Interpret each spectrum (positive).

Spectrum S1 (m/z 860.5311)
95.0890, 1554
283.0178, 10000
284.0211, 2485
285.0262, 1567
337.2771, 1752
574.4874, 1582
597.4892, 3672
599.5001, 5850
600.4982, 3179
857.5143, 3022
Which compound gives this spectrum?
Not annotated. Retention 11.7 min.

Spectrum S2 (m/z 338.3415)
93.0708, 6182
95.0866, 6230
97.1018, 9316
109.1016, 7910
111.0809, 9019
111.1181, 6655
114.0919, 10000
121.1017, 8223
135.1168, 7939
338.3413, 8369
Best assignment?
Likely formula C22H43NO ([M+H]+, ion C22H44NO+). Retention 12.3 min.
Peaks:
  93.0708 C7H9+
  95.0866 C7H11+
  97.1018 C7H13+
  109.1016 C8H13+
  111.0809 C7H11O+
  111.1181 C8H15+
  114.0919 C6H12NO+
  121.1017 C9H13+
  135.1168 C10H15+
  338.3413 C22H44NO+ precursor

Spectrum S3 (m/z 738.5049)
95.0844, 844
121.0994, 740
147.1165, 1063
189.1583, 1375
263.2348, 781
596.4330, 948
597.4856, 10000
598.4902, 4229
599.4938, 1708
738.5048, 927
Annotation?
Composition C41H73NO8P+; not identified further. Retention 12.7 min.

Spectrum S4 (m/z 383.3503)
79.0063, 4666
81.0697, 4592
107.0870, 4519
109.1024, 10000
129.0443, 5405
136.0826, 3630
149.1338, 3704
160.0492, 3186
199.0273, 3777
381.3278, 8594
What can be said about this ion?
By mass alone: 149.1338 C11H17+, 109.1024 C8H13+, 107.0870 C8H11+. Retention 11.6 min.

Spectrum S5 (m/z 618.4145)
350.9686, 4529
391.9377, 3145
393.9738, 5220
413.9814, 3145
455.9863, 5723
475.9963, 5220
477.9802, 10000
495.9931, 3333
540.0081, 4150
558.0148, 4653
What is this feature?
Best ion formula, uncertain: C32H60NO10+. The call may need more than this one scan. Much of the strong signal is not assigned to this ion. Retention 14.7 min.

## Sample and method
Species: Solanum tuberosum
Acquired on: maXis Impact
Flesh color: Red
Material: potato tuber
Treatment: Baked
Method: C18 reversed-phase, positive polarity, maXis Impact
Strain: Mountain Rose
Study: Potato Metabolites - C18-LC-MS/MS - Positive Polarity
MassIVE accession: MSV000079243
